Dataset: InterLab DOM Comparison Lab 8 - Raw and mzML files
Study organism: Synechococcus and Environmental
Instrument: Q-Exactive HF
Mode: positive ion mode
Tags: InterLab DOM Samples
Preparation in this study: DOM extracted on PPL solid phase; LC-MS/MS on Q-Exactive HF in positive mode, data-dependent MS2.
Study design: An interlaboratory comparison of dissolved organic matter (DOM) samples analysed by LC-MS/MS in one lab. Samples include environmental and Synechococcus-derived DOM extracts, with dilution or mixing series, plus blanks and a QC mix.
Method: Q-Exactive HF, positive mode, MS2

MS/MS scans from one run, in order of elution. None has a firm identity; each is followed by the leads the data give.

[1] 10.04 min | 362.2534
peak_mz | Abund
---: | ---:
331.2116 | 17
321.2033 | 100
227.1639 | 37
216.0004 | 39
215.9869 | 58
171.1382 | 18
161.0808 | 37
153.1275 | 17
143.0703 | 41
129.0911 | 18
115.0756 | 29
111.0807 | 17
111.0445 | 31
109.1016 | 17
C18H36NO6+; most likely C18H32O6 as [M+NH4]+. No structure assigned.
Fragment ions: 331.2116: C17H31O6+; 227.1639: C13H23O3+; 171.1382: C10H19O2+; 161.0808: C7H13O4+; 153.1275: C10H17O+; 143.0703: C7H11O3+; 129.0911: C7H13O2+; 115.0756: C6H11O2+; 111.0807: C7H11O+; 111.0445: C6H7O2+; 109.1016: C8H13+

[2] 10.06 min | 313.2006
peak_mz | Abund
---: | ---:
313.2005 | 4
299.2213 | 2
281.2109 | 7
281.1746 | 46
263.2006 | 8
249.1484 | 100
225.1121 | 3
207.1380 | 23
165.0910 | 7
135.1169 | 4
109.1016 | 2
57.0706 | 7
C17H29O5+; most likely C17H28O5 as [M+H]+. No structure assigned.
Fragment ions: 313.2005: precursor; 281.1746: C16H25O4+; 249.1484: C15H21O3+; 207.1380: C13H19O2+; 165.0910: C10H13O2+; 57.0706: C4H9+

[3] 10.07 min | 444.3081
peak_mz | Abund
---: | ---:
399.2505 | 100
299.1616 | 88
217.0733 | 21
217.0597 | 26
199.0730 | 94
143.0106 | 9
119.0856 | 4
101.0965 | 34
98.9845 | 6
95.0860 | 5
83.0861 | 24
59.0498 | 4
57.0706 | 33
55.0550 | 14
C20H47NO7P+; most likely C20H43O7P as [M+NH4]+. No structure assigned.
Fragment ions: 399.2505: C18H40O7P+; 299.1616: C12H28O6P+; 199.0730: C6H16O5P+; 143.0106: C2H8O5P+; 101.0965: C6H13O+; 98.9845: H4O4P+; 95.0860: C7H11+; 83.0861: C6H11+; 59.0498: C3H7O+; 57.0706: C4H9+; 55.0550: C4H7+
